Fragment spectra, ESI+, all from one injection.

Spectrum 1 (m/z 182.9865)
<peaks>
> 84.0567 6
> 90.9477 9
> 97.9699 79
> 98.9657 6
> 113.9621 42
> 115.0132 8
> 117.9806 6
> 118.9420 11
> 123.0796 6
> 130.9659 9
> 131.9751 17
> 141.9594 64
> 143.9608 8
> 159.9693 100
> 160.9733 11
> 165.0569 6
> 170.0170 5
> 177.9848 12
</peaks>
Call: Likely inorganic or metal-containing ion. RT = 76 s

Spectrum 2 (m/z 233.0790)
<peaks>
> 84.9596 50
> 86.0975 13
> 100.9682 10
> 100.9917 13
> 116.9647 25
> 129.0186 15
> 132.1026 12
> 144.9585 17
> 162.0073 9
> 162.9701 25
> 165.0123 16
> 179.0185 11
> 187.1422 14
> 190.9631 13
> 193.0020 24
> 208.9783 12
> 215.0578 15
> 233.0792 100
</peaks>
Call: Small ions: 86.0975 C5H12N+. RT = 76 s

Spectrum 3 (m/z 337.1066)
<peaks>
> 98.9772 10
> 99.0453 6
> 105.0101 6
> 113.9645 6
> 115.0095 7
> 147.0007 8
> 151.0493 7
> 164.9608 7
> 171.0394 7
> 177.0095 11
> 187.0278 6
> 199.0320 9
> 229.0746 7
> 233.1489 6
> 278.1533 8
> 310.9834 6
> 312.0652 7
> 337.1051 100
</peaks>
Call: Ion formula C18H18NaO5+; adduct and structure open. This ion alone may not settle the call. RT = 77 s

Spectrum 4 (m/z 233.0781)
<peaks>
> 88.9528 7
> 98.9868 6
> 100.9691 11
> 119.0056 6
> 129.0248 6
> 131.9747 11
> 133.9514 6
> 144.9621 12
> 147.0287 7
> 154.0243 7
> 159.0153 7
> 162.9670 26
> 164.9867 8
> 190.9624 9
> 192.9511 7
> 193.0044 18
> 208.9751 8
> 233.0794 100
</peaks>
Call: Tentative composition C11H14NaO4+. This ion alone may not settle the call. RT = 77 s

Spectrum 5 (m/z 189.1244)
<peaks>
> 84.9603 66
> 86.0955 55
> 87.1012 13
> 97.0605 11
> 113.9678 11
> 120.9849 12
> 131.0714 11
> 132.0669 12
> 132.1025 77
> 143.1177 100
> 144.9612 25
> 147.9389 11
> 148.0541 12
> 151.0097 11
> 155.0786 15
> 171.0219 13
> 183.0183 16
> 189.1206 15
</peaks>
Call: C8H17N2O3+; most likely C8H16N2O3 as [M+H]+. No structure assigned. Some main peaks are unassigned, so the spectrum may be mixed. RT = 78 s

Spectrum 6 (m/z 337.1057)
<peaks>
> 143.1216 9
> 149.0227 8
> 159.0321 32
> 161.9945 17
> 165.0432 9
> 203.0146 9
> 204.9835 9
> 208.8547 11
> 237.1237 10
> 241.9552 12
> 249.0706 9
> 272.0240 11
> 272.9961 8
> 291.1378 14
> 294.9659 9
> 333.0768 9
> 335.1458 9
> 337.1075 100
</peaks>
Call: Tentative composition C18H18NaO5+. This ion alone may not settle the call. RT = 78 s

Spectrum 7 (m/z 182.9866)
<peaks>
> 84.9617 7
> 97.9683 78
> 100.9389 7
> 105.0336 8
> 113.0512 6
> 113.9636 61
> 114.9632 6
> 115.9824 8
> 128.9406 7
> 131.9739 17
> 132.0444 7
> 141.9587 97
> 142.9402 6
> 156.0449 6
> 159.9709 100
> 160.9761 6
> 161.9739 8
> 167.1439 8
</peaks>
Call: Likely inorganic or metal-containing ion. RT = 80 s

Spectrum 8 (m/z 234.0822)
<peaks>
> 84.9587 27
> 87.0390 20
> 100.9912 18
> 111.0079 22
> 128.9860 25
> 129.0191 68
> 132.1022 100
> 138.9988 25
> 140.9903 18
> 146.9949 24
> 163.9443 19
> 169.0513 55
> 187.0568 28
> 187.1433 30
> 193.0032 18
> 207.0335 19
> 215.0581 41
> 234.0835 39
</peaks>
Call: No confident match or formula. RT = 81 s

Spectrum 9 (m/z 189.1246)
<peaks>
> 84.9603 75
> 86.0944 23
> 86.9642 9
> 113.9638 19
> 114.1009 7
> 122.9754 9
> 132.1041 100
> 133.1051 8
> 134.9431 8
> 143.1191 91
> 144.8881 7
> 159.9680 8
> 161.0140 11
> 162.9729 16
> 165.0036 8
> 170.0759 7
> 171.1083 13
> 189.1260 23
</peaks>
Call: Ion formula C8H17N2O3+; adduct and structure open. Some main peaks are unassigned, so the spectrum may be mixed. RT = 81 s

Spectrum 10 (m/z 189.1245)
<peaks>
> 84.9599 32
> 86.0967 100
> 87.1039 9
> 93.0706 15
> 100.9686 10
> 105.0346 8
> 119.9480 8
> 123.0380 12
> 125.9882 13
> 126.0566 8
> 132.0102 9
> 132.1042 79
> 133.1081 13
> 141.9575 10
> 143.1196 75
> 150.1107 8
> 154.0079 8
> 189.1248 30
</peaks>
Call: Tentatively Gly-Leu, CC(C)CC(NC(=O)CN)C(=O)O or a related isomer (C8H16N2O3, [M+H]+). Likely class: Carboxylic acids and derivatives. RT = 82 s.
Candidates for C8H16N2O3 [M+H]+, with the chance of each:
- Gly-Leu, CC(C)CC(NC(=O)CN)C(=O)O (58%)
- Gly-Ile, CCC(C)C(NC(=O)CN)C(=O)O (10%)
- H-Gly-NLE-OH, CCCCC(NC(=O)CN)C(=O)O (6%)
- something else (26%)
Peak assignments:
- 86.0967: C5H12N+
- 93.0706: C7H9+
- 126.0566: C6H8NO2+
- 143.1196: C7H15N2O+
- 189.1248: precursor

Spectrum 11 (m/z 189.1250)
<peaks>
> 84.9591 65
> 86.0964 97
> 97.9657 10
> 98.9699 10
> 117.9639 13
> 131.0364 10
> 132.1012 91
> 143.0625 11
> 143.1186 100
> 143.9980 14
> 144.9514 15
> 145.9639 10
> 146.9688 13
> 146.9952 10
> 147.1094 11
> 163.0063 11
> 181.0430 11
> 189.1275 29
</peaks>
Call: Tentatively Gly-Leu, CC(C)CC(NC(=O)CN)C(=O)O or a related isomer (C8H16N2O3, [M+H]+). RT = 83 s

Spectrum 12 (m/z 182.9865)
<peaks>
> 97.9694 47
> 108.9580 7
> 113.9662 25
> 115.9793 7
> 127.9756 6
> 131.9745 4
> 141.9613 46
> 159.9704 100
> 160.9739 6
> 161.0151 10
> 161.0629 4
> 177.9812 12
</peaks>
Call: Likely inorganic or metal-containing ion. RT = 83 s

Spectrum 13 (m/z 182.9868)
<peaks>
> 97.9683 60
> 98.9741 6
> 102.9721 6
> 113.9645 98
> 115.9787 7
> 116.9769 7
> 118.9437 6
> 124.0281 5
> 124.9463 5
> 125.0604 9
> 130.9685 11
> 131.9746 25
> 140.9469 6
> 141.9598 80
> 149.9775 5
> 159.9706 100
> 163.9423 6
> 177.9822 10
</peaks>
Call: Likely inorganic or metal-containing ion. RT = 83 s

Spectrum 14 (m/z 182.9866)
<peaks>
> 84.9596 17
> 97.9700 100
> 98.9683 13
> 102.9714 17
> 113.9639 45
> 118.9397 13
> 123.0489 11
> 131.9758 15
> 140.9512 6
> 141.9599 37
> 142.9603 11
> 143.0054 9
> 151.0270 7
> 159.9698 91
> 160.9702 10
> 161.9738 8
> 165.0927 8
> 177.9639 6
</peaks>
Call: Likely inorganic or metal-containing ion. This scan alone may not settle the call. RT = 84 s

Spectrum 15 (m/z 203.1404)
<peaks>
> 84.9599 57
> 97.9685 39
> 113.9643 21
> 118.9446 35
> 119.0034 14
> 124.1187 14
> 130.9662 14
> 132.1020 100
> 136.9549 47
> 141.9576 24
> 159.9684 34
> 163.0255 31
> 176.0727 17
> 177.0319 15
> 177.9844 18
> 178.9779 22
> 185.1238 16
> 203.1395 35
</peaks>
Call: Tentative composition C9H19N2O3+. Some main peaks are unassigned, so the spectrum may be mixed. RT = 86 s

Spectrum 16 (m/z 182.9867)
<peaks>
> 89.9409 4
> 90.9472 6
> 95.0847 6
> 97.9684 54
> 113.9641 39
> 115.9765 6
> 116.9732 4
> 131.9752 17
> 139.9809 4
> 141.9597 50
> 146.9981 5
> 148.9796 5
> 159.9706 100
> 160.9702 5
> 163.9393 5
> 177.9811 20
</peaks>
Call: Likely inorganic or metal-containing ion. RT = 87 s

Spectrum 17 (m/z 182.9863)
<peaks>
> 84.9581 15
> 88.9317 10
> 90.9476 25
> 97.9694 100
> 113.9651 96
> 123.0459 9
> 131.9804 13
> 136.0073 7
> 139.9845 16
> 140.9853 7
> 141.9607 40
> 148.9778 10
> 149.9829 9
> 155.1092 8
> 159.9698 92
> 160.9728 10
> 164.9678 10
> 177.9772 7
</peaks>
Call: Likely inorganic or metal-containing ion. RT = 89 s

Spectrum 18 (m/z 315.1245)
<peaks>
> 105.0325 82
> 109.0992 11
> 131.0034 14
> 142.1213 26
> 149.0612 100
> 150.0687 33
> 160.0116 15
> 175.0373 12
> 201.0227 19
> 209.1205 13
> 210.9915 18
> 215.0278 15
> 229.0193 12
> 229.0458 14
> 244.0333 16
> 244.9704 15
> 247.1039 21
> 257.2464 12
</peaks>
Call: [M+H]+ of C18H18O5; best candidate, uncertain: Diethylene glycol dibenzoate, O=C(OCCOCCOC(=O)c1ccccc1)c1ccccc1. Some main peaks are unassigned, so the spectrum may be mixed. RT = 90 s

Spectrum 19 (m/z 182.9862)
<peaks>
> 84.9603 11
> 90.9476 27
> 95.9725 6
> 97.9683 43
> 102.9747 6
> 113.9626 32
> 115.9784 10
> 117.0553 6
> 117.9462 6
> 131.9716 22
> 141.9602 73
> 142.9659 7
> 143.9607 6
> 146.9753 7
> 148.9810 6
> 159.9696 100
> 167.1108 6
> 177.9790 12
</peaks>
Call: Likely inorganic or metal-containing ion. RT = 92 s

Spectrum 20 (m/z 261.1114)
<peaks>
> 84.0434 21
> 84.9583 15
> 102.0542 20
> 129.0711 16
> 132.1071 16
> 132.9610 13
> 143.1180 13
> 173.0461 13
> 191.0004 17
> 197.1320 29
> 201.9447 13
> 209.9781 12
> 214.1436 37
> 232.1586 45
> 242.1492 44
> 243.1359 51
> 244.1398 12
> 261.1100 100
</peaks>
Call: Small ions: 129.0711 C10H9+. RT = 95 s

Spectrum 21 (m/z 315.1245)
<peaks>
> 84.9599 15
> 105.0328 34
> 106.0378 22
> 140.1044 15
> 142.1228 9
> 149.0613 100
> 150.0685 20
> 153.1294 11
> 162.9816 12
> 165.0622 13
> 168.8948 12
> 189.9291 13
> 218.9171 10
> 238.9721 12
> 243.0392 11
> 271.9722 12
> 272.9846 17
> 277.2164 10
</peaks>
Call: Tentatively Diethylene glycol dibenzoate, O=C(OCCOCCOC(=O)c1ccccc1)c1ccccc1 or a related isomer (C18H18O5, [M+H]+). Some main peaks are unassigned, so the spectrum may be mixed. RT = 95 s

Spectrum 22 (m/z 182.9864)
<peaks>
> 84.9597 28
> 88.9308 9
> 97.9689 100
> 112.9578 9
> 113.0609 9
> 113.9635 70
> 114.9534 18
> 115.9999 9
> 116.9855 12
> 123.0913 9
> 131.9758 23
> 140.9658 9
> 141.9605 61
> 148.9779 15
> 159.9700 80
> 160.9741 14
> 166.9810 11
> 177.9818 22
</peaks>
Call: Likely inorganic or metal-containing ion. This scan alone may not settle the call. RT = 97 s

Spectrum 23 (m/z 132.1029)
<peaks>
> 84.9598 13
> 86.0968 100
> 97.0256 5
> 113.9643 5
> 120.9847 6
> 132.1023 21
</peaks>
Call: Tentatively Leucine, CC(C)CC(N)C(=O)O or a related isomer (C6H13NO2, [M+H]+). RT = 99 s.
Candidates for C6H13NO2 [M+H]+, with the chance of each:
- Leucine, CC(C)CC(N)C(=O)O (59%)
- Isoleucine, CCC(C)C(N)C(=O)O (7%)
- something else (34%)
Peak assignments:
- 86.0968: C5H12N+
- 132.1023: precursor

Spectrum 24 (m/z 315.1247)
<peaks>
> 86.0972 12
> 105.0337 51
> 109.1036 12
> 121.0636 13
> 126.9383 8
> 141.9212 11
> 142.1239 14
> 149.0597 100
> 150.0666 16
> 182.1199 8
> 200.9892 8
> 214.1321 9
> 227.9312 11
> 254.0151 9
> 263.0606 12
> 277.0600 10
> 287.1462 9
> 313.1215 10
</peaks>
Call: Small ions: 142.1239 C8H16NO+, 86.0972 C5H12N+. RT = 101 s

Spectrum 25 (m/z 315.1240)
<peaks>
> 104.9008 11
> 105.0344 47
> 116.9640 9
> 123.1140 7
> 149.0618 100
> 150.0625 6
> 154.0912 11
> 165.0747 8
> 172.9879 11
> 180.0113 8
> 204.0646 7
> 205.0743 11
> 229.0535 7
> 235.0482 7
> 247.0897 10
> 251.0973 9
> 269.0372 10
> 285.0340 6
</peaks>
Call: Ion formula C18H19O5+; adduct and structure open. Some main peaks are unassigned, so the spectrum may be mixed. RT = 103 s

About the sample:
Organism or sample type: Homo sapiens
Acquired on: maXis
Preparation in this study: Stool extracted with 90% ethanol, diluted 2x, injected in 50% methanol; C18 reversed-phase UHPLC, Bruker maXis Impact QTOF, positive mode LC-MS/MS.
Sample: treatment: antibiotic use: <1 week; extract: 90% ethanol; material: stool; clinical group: rotavirus vaccine responder; cesarean delivery: No
Title: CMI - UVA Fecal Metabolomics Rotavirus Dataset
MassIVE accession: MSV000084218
